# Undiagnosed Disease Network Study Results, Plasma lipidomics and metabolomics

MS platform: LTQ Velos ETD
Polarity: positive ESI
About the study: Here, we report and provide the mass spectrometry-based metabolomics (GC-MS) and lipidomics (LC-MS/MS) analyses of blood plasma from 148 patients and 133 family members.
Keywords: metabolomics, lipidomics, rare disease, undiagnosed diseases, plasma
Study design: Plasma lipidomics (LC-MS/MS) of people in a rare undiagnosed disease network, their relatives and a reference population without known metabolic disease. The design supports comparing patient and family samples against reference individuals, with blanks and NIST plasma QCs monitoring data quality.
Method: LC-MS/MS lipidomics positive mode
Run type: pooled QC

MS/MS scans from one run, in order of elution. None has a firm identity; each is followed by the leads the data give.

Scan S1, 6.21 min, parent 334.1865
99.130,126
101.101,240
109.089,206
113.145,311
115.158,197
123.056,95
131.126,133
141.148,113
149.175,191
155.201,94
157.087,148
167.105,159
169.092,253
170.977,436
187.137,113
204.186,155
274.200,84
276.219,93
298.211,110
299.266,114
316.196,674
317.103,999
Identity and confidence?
Tentative composition C15H28NO7+. A better scan would help confirm this. Much of the strong signal is not assigned to this ion.

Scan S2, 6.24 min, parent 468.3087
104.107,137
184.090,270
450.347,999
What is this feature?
Composition C22H47NO7P+; not identified further. A better scan would help confirm this. Much of the strong signal is not assigned to this ion.

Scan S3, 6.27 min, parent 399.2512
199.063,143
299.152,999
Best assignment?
Composition C18H40O7P+; not identified further. A better scan would help confirm this. Much of the strong signal is not assigned to this ion.
